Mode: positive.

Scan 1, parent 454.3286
86.0959 5 C5H12N+
104.1064 100 C5H14NO+
124.9992 4
184.0725 22 C5H15NO4P+
210.1844 2
299.2567 4 C18H35O3+ loss of C4H14NO3P
454.3311 26 C22H49NO6P+ (precursor)
Annotation: Probably LPC O-14:0, C22H48NO6P, as [M+H]+. Eluted at 529 s.

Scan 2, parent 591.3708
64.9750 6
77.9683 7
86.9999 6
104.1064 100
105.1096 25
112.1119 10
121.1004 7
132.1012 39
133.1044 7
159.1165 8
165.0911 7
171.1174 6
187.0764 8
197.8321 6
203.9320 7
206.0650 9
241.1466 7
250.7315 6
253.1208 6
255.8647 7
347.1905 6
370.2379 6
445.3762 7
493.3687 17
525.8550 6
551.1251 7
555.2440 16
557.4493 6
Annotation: Fragments with one fitting formula: 159.1165 C12H15+, 132.1012 C6H14NO2+, 121.1004 C9H13+, 112.1119 C7H14N+, 104.1064 C5H14NO+. Possible markers: 104.1064 (choline). Eluted at 530 s.

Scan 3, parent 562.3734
86.0960 3
104.1065 100 C5H14NO+
105.1096 6
132.1014 33 C6H14NO2+
133.1050 2
178.1068 9 C7H16NO4+
562.3719 54 C32H52NO7+ (precursor)
Annotation: [M+H]+ of C32H51NO7; a weak lead is LDGCC 22:6, CCC=CCC=CCC=CCC=CCC=CCC=CCCC(=O)OCC(O)COC(OCC[N+](C)(C)C)C(=O)[O-] or something close to it. Eluted at 531 s.
Structure candidates for C32H51NO7 [M+H]+, most likely first: LDGCC 22:6, CCC=CCC=CCC=CCC=CCC=CCC=CCCC(=O)OCC(O)COC(OCC[N+](C)(C)C)C(=O)[O-] 0.66; CCC=CCC=CCC=CCC=CCC=CCC=CCCC(=O)OC(CO)COC(OCC[N+](C)(C)C)C(=O)[O-] (in silico) 0.03; not listed 0.31

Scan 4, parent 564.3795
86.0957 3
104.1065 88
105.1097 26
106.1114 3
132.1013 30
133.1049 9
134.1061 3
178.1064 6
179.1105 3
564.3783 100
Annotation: Fragments with one fitting formula: 132.1013 C6H14NO2+, 104.1065 C5H14NO+. Possible markers: 104.1065 (choline). Ranked ion formulas (unconfirmed): C34H50N3O4+ (score 0.19, explains 59%). Eluted at 531 s.

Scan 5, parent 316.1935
73.0137 4
73.9966 4
91.9310 4
106.0851 6 C4H12NO2+
138.1265 4 C9H16N+ loss of C7H14O3S
169.1042 22 C10H17S+ loss of C6H13NO3
186.1311 10 C10H20NS+ loss of C6H10O3
186.9785 4
215.1093 38 C11H19O2S+ loss of C5H11NO
232.1359 13 C11H22NO2S+ loss of C5H8O
242.1219 6
242.1970 4
256.1391 11
270.1915 6
284.1652 7
298.1504 5
298.1851 14
298.3065 6
304.2107 4
307.7880 4
316.1945 100 C16H30NO3S+ (precursor)
Annotation: Ion C16H30NO3S+, likely [M+H]+ of C16H29NO3S; structure open. A better scan would help confirm this. Eluted at 532 s.

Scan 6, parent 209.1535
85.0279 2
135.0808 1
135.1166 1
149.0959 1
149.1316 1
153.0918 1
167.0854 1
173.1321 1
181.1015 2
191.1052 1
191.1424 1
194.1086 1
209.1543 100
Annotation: Precursor loses H2O to 191.1424, 2 H2O to 173.1321, C2H4O2 to 149.1316. Fragments with one fitting formula: 149.1316 C11H17+, 149.0959 C10H13O+, 135.1166 C10H15+, 85.0279 C4H5O2+. Eluted at 533 s.

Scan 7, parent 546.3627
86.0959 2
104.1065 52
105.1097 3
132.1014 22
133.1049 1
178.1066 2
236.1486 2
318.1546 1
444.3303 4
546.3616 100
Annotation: Ranked ion formulas (unconfirmed): C28H52NO9+ (score 0.65, explains 74%). If C28H52NO9+: assigned ions: 444.3303 C24H46NO6+, 132.1014 C6H14NO2+, 104.1065 C5H14NO+. Eluted at 534 s.

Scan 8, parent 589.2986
95.0853 6 C7H11+
104.1063 8
109.0642 6 C7H9O+
119.0845 5 C9H11+
121.1007 7 C9H13+
123.0806 3 C8H11O+
123.1167 4 C9H15+
133.1008 4 C10H13+
137.0956 4 C9H13O+
175.1108 6 C12H15O+
177.0943 5
191.1057 5 C12H15O2+
191.1423 3 C13H19O+
195.0991 3 C9H16NaO3+
199.1103 5 C14H15O+
201.0889 3
206.0652 33
207.1526 3
223.1115 4 C16H15O+
235.1098 3 C17H15O+
241.1222 4 C16H17O2+
242.7780 3
333.2026 75 C18H30NaO4+
430.3312 4
534.7754 4
553.2065 6
575.9964 5
589.2985 100 C30H46NaO10+ (precursor)
Annotation: Ion formula probably C30H46NaO10+. A better scan would help confirm this. Eluted at 536 s.

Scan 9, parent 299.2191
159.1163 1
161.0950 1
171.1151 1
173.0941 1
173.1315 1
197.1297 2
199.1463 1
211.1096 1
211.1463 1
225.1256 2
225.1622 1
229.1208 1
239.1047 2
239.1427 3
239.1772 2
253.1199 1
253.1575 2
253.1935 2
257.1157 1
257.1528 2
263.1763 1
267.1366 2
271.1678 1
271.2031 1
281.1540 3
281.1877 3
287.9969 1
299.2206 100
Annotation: Not annotated. Eluted at 542 s.

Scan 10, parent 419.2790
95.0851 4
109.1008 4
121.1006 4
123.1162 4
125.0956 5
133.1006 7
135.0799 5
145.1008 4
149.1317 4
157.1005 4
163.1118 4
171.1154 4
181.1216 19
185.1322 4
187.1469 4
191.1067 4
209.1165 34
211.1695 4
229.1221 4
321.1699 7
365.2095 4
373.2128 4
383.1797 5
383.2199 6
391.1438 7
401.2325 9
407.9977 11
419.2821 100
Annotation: Fragments with one fitting formula: 157.1005 C12H13+, 149.1317 C11H17+, 145.1008 C11H13+, 135.0799 C9H11O+, 133.1006 C10H13+, 125.0956 C8H13O+, 123.1162 C9H15+, 121.1006 C9H13+, 109.1008 C8H13+, 95.0851 C7H11+. Eluted at 544 s.

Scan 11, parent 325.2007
181.0491 2
209.1166 49 C12H17O3+ loss of C6H12O2
210.1198 2
237.1114 100 C13H17O4+ loss of C5H12O
238.1147 6
251.1242 3
269.1375 16 C14H21O5+ loss of C4H8
293.1747 4
Annotation: Ion C18H29O5+, likely [M+H]+ of C18H28O5; structure open. Eluted at 545 s.

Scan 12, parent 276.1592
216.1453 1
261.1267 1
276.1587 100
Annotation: Ion formula probably C16H22NO3+. A better scan would help confirm this. Eluted at 549 s.

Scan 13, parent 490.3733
86.0960 1
104.1065 64 C5H14NO+
105.1096 5
132.1014 18 C6H14NO2+
133.1049 2
490.3722 100 C26H52NO7+ (precursor)
Annotation: [M+H]+ of C26H51NO7; probably LDGCC 16:0, CCCCCCCCCCCCCCCC(=O)OCC(O)COC(OCC[N+](C)(C)C)C(=O)[O-] or a near isomer. Eluted at 550 s.
Structure candidates for C26H51NO7 [M+H]+, most likely first: LDGCC 16:0, CCCCCCCCCCCCCCCC(=O)OCC(O)COC(OCC[N+](C)(C)C)C(=O)[O-] 0.84; not listed 0.16

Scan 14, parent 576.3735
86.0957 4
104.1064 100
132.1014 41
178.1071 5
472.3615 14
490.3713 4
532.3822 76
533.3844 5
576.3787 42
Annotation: Precursor loses CO2 to 532.3822. Ranked ion formulas (unconfirmed): C29H54NO10+ (score 0.80, explains 81%). If C29H54NO10+: main product ions: 532.3822 C28H54NO8+, 472.3615 C26H50NO6+, 178.1071 C7H16NO4+. Eluted at 552 s.

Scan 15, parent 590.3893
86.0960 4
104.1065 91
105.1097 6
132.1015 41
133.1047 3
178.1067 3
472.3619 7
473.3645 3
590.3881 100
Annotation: Fragments with one fitting formula: 132.1015 C6H14NO2+, 104.1065 C5H14NO+. Possible markers: 104.1065 (choline). Ranked ion formulas (unconfirmed): C30H56NO10+ (score 0.77, explains 81%). Eluted at 553 s.

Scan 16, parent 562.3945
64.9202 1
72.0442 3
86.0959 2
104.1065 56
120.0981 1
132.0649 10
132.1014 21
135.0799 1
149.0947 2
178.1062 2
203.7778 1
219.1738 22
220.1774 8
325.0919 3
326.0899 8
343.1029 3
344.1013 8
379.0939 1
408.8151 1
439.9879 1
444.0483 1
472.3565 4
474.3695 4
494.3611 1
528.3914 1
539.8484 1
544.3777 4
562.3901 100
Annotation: Ranked ion formulas (unconfirmed): C29H56NO9+ (score 0.54, explains 54%). If C29H56NO9+: peaks explained: 219.1738 C15H23O+, 178.1062 C7H16NO4+, 132.1014 C6H14NO2+, 132.0649 C5H10NO3+, 104.1065 C5H14NO+, 86.0959 C5H12N+, 72.0442 C3H6NO+. Eluted at 555 s.

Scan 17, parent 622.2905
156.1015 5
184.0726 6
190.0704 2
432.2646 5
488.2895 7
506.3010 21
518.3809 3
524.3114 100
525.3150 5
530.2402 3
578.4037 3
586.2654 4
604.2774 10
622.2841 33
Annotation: Precursor loses H2O to 604.2774, H3PO4 to 524.3114. Eluted at 556 s.

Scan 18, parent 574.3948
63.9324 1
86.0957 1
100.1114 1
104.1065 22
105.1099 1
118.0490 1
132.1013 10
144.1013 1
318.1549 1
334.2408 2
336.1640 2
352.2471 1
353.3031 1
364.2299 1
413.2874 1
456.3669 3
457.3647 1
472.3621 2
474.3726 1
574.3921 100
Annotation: Fragments with one fitting formula: 132.1013 C6H14NO2+, 104.1065 C5H14NO+. Possible markers: 104.1065 (choline). Eluted at 558 s.

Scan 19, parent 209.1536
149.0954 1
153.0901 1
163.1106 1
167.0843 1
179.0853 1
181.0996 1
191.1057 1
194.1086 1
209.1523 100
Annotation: Ion formula probably C13H21O2+. Eluted at 561 s.

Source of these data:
Source given for the study: environmental samples
MS platform: LTQ Orbitrap Elite
Material: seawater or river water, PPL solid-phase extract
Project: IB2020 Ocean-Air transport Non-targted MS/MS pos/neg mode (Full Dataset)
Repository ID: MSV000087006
